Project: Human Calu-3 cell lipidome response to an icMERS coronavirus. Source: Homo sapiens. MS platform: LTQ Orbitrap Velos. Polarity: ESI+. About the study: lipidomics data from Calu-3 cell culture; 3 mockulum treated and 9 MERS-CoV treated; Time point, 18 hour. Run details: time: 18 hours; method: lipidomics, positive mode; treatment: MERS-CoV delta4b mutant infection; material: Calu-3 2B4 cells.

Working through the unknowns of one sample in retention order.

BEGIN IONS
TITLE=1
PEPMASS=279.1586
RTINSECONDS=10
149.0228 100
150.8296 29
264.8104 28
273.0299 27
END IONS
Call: Ion C16H23O4+, likely [M+H]+ of C16H22O4; structure open. Likely class: Benzene and substituted derivatives.
Structure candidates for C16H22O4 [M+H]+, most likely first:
  Octyl hydrogen phthalate, CCCCCCCCOC(=O)c1ccccc1C(=O)O, p=0.26
  Dibutyl phthalate, CCCCOC(=O)c1ccccc1C(=O)OCCCC, p=0.05
  Diisobutyl phthalate, CC(C)COC(=O)c1ccccc1C(=O)OCC(C)C, p=0.05
  2-Methyl butyl propyl phthalate, CCCOC(=O)c1ccccc1C(=O)OCC(C)CC, p=0.03
  other, p=0.61
Peak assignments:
  149.0228 C8H5O3+ (loss of C8H18O)

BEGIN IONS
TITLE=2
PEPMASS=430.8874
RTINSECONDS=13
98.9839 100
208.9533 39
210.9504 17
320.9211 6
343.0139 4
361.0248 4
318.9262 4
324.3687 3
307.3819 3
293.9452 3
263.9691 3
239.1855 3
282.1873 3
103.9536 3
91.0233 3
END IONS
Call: Likely inorganic or metal-containing ion.

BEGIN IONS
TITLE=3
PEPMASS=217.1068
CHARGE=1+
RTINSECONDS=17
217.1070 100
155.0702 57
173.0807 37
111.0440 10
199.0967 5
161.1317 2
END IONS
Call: Best ion formula, uncertain: C10H17O5+. The call may need more than this one scan.
Structure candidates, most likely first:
  bis(2-hydroxyethyl) hexanedioate, O=C(CCCCC(=O)OCCO)OCCO as [M+H-H2O]+, p=0.09
  Lactone G (AA-DEG), O=C1CCCCC(=O)OCCOCCO1 as [M+H]+, p=0.09
  6-[2-(2-hydroxyethoxy)ethoxy]-6-oxohexanoic acid, O=C(O)CCCCC(=O)OCCOCCO as [M+H-H2O]+, p=0.06
  other, p=0.76
Peak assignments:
  111.0440 C6H7O2+ (loss of C4H10O3)
  155.0702 C8H11O3+ (loss of C2H6O2)
  173.0807 C8H13O4+ (loss of C2H4O)
  199.0967 C10H15O4+ (loss of H2O)
  217.1070 C10H17O5+ (precursor)

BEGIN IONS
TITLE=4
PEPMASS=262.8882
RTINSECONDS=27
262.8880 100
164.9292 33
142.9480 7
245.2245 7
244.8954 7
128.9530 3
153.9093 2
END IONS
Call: Likely inorganic or metal-containing ion.

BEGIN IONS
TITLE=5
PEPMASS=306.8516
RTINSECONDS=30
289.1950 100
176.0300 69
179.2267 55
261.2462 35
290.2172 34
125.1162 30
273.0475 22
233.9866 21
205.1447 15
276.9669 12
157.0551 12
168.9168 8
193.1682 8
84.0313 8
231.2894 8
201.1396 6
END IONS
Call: Likely inorganic or metal-containing ion. This scan alone may not settle the call.

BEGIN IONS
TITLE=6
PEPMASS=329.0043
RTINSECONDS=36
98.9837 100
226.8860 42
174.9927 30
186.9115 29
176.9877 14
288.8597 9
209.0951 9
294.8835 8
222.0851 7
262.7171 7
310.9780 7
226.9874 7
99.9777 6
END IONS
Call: Likely inorganic or metal-containing ion.

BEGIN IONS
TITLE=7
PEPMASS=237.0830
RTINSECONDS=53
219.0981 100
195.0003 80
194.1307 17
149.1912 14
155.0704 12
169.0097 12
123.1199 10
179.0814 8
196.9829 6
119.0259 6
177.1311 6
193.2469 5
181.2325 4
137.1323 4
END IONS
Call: Probably not a sample metabolite as such: calcium adduct ion, CaC8H21O3S+. This scan alone may not settle the call.

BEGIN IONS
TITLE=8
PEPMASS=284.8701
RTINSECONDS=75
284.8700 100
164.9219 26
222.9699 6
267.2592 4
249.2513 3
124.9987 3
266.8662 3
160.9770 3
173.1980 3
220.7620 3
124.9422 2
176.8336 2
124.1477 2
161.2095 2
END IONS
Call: Likely inorganic or metal-containing ion.

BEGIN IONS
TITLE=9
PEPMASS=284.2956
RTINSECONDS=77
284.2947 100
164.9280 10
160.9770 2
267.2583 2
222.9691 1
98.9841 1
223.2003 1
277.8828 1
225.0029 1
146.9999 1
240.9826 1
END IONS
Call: Best ion formula, uncertain: C18H38NO+. This scan alone may not settle the call.

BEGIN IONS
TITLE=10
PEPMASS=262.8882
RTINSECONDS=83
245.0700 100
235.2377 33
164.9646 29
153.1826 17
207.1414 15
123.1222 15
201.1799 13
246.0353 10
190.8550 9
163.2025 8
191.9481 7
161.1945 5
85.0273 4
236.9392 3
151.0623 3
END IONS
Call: Likely inorganic or metal-containing ion. This scan alone may not settle the call.

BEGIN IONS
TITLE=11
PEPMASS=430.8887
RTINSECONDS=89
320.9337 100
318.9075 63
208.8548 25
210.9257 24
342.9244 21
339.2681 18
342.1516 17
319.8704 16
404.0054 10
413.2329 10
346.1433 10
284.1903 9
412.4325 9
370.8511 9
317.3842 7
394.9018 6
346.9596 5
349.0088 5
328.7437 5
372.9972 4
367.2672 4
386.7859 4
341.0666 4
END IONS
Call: Likely inorganic or metal-containing ion. This scan alone may not settle the call.

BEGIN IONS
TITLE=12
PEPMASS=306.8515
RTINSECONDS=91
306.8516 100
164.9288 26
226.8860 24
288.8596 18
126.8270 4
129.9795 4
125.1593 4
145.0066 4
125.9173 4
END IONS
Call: Likely inorganic or metal-containing ion. This scan alone may not settle the call.

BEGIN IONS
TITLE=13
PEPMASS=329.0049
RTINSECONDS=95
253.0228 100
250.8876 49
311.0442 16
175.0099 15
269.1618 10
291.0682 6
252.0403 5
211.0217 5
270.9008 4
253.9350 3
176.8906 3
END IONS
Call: Likely inorganic or metal-containing ion. This scan alone may not settle the call.

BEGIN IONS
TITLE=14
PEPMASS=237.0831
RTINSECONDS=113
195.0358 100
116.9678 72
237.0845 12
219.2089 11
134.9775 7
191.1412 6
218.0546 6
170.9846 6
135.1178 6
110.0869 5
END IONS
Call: Probably not a sample metabolite as such: calcium adduct ion, CaC8H21O3S+.

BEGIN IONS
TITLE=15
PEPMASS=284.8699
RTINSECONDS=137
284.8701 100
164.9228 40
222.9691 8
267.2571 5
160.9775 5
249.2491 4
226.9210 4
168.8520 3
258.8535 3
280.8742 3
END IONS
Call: Likely inorganic or metal-containing ion.

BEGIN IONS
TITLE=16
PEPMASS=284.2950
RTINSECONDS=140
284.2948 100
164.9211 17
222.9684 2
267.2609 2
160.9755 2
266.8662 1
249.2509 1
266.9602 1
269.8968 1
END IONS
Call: Best ion formula, uncertain: C18H38NO+.

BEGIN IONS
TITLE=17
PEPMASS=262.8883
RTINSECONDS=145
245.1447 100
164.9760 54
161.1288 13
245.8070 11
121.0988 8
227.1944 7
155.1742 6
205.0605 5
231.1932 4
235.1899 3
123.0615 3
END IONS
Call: Likely inorganic or metal-containing ion. This scan alone may not settle the call.

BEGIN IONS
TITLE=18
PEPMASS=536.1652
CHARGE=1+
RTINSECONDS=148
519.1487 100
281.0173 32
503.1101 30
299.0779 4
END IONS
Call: Likely siloxane background ion. This scan alone may not settle the call.

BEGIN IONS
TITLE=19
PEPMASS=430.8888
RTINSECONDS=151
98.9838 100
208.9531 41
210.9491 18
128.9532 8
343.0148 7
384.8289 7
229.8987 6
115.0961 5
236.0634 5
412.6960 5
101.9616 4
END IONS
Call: Likely inorganic or metal-containing ion.
